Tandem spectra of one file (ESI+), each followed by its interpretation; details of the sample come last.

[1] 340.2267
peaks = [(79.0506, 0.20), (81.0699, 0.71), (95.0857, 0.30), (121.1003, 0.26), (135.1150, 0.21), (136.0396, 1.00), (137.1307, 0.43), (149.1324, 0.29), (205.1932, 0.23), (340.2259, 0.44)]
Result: Ion formula probably C19H34NO2S+. This scan alone may not settle the call. Elutes at 395 s.
Candidates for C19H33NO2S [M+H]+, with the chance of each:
0.26 S-[(2E,6E)-farnesyl]-cysteine methyl ester, COC(=O)C(N)CSCC=C(C)CCC=C(C)CCC=C(C)C
0.05 CC(C)=CCCC(C)=CCCC(C)=CCSCCC(N)C(=O)O
0.69 not listed

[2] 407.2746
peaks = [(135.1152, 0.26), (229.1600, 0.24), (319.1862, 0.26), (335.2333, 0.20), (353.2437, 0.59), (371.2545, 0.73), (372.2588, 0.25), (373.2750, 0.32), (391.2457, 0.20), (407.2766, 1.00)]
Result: Ion formula probably C24H39O5+. This scan alone may not settle the call. Elutes at 395 s.

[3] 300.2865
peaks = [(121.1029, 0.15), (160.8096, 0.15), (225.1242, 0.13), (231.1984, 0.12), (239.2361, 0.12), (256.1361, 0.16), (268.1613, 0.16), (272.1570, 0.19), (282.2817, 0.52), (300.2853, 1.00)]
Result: Ion formula probably C18H38NO2+. This scan alone may not settle the call. Elutes at 396 s.

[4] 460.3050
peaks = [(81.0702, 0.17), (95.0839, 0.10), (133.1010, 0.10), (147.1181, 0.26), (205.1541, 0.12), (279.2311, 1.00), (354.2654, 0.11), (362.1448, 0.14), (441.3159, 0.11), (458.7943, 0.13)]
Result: Ion formula probably C27H42NO5+. Elutes at 400 s.

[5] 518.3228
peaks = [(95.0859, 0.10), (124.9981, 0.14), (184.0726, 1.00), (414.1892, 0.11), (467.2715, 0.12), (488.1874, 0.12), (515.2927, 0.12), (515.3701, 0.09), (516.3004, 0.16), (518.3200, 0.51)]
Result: Ion formula probably C26H49NO7P+. Elutes at 400 s.

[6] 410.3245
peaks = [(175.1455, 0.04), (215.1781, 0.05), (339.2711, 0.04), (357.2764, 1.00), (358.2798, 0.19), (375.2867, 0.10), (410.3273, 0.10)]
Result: [M+NH4]+ of C24H40O4; probably ChenoDeoxyCholic acid, CC(CCC(=O)O)C1CCC2C3C(O)CC4CC(O)CCC4(C)C3CCC12C or a near isomer. Elutes at 404 s.
Candidates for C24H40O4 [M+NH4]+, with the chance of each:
0.30 Deoxycholic acid, CC(CCC(=O)O)C1CCC2C3CCC4CC(O)CCC4(C)C3CC(O)C12C
0.09 ChenoDeoxyCholic acid, CC(CCC(=O)O)C1CCC2C3C(O)CC4CC(O)CCC4(C)C3CCC12C
0.09 Hyodeoxycholic acid, CC(CCC(=O)O)C1CCC2C3CC(O)C4CC(O)CCC4(C)C3CCC12C
0.05 CC(CCC(=O)O)C1CCC2C3CCC4CC(O)CCC4(C)C3C(O)CC12C
0.47 not listed

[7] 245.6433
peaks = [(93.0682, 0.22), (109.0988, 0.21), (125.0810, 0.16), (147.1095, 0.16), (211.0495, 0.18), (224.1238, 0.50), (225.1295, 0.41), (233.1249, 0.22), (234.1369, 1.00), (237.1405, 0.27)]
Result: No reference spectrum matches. No confident formula. Elutes at 409 s.

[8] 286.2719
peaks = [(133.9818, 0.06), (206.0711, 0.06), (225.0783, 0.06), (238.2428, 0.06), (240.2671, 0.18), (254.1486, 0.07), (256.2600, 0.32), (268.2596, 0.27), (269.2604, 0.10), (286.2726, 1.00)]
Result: Ion formula probably C17H36NO2+. Elutes at 409 s.

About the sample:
Source: Mus musculus
Instrument: maXis
Preparation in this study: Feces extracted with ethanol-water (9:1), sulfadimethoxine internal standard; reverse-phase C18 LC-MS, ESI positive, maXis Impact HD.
Antibiotics: none
Method: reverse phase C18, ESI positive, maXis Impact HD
Health: obese only
Genotype: wild type
Time: 6 months
Strain: C57Bl/6
Material: feces
Extract: ethanol-water (9:1)
Treatment: high-fat diet
Project: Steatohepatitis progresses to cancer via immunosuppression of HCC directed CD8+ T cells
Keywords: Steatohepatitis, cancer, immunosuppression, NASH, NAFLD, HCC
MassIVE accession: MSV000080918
